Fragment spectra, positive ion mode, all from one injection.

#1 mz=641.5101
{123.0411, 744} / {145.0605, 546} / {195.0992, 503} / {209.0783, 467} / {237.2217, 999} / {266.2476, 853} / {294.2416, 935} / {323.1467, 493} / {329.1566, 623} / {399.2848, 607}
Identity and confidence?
Assigned ions: 399.2848 C21H39N2O5+, 323.1467 C17H23O6+, 294.2416 C18H32NO2+, 266.2476 C17H32NO+, 145.0605 C5H9N2O3+. Composition C36H69N2O7+; not identified further. Observed at 627 s.

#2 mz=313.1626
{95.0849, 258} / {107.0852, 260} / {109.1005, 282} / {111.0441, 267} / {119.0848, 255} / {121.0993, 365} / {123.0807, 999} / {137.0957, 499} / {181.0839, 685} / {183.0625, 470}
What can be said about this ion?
Ion formula probably C14H26NaO6+. The call may need more than this one scan. Estimated probability 0.53. Observed at 640 s.

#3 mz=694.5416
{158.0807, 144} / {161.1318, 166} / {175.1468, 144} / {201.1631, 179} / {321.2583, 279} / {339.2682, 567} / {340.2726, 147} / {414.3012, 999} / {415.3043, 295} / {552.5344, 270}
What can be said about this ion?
By mass alone: 161.1318 C12H17+, 158.0807 C7H12NO3+. Observed at 633 s.

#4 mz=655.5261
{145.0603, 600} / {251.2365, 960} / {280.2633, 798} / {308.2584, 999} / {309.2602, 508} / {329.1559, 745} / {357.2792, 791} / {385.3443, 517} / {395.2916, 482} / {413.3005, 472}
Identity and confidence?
Likely formula C37H70N2O7 ([M+H]+, ion C37H71N2O7+). A better scan would help confirm this. Estimated probability 0.75. Observed at 643 s.
Candidates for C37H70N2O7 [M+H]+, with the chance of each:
- NAGlySer 15:0/17:0, CCCCCCCCCCCCCCC(=O)OC(CCCCCCCC)CCCCCCCC(=O)NCC(=O)NC(CO)C(=O)O: 0.22
- CC(C)CCCCCCCCCCCC(=O)OC(CCCCCCCCCCCC(C)C)CC(=O)NCC(=O)NC(CO)C(=O)O: 0.16
- CCCCCCCCCCCCCCCC(=O)OC(CCCCCCCCCCCCCC)C(=O)NCC(=O)NC(CO)C(=O)O: 0.04
- CCCC(C)CCCCCCCCCC(CC(=O)NCC(=O)NC(CO)C(=O)O)OC(=O)CCCCCCCCCCCC(C)C: 0.03
- none of these: 0.55

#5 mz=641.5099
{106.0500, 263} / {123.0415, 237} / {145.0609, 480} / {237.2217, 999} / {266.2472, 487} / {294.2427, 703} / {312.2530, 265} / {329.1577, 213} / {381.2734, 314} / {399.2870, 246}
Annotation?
Main product ions: 294.2427 C18H32NO2+, 266.2472 C17H32NO+. Composition C36H69N2O7+; not identified further. Estimated probability 0.99. Observed at 630 s.

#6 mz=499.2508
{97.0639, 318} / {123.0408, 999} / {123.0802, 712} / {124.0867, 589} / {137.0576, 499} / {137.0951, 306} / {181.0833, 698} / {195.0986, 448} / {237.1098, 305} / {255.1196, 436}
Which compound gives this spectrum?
Ion formula probably C23H40NaO10+. Estimated probability 0.56. Observed at 635 s.

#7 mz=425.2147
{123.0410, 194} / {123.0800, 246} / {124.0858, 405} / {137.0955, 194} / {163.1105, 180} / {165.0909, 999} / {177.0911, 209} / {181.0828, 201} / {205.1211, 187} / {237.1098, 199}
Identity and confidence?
Likely formula C20H34O8 ([M+Na]+, ion C20H34NaO8+). A better scan would help confirm this. Estimated probability 0.85. Observed at 633 s.

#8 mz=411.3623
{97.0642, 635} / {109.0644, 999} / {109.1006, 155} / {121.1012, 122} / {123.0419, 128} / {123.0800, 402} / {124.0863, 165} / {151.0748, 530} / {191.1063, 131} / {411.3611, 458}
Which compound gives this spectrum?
By mass alone: 109.1006 C8H13+, 109.0644 C7H9O+, 97.0642 C6H9O+. Observed at 641 s.

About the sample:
Study organism: Homo sapiens
Acquired on: maXis
Run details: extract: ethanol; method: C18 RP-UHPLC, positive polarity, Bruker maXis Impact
Data set: CIAO C18-LC-MS/MS Positive Polarity
